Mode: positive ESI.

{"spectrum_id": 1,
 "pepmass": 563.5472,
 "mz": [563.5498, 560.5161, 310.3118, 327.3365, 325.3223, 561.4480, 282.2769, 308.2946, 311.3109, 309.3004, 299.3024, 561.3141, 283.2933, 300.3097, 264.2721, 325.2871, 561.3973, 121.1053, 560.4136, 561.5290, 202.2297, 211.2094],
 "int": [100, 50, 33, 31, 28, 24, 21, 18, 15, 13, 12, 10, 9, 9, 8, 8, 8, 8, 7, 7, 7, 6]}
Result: Composition C36H71N2O2+; not identified further. A better scan would help confirm this. tR 13.5 min.

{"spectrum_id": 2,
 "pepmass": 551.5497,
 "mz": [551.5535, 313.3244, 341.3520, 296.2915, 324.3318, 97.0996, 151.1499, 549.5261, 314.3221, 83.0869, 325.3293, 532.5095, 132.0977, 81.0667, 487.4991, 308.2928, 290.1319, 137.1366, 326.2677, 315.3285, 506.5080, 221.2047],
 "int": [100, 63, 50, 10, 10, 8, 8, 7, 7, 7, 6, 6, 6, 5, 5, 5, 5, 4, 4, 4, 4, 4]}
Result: Low-mass fragments fit 83.0869 C6H11+. Ranked ion formulas (unconfirmed): C35H71N2O2+, score 0.14. tR 13.5 min.

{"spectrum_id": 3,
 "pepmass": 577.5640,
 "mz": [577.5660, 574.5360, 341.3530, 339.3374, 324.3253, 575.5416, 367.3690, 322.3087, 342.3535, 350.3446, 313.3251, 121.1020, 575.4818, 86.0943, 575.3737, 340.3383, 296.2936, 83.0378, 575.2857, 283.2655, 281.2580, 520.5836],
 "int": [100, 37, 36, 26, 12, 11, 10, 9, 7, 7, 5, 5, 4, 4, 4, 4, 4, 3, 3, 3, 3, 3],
 "assignment": ["C37H73N2O2+ precursor", "", "C21H45N2O+", "C21H43N2O+", "C21H42NO+", "", "C23H47N2O+", "C21H40NO+", "", "C23H44NO+", "", "C9H13+", "", "", "", "", "C19H38NO+", "", "", "C18H35O2+", "C17H33N2O+", ""]}
Result: Ion C37H73N2O2+, likely [M+H]+ of C37H72N2O2; structure open. A better scan would help confirm this. tR 13.6 min.
Ranked candidates for C37H72N2O2 [M+H]+: CCCCCCC=CCCCCCCCC(=O)NCCCCCNC(=O)CCCCCCCCCCCCCCC (in silico), p=0.15; something else, p=0.85

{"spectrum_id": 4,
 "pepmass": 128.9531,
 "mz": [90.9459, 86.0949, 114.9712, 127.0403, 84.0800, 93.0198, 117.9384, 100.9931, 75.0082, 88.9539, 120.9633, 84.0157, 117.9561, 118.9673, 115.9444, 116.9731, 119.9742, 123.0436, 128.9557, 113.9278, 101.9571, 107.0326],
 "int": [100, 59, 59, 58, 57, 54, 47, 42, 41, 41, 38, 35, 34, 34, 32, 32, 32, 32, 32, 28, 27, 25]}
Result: Not annotated. tR 15.0 min.

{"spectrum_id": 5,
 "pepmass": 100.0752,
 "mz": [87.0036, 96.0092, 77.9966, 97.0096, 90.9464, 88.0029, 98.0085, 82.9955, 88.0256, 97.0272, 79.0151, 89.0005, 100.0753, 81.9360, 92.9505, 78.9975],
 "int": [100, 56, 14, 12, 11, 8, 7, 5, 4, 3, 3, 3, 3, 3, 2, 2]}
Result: Best ion formula, uncertain: C5H10NO+. A better scan would help confirm this. Some main peaks are unassigned, so the spectrum may be mixed. tR 15.0 min.

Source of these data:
Species: Mus musculus
Instrument: maXis
Strain: C57Bl/6
Method: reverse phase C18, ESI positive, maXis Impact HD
Genotype: Cd8a knockout
Treatment: normal chow diet
Extract: ethanol-water (9:1)
Health: NASH, CD8KO
Material: feces
Time: 6 months
Antibiotics: none
Study: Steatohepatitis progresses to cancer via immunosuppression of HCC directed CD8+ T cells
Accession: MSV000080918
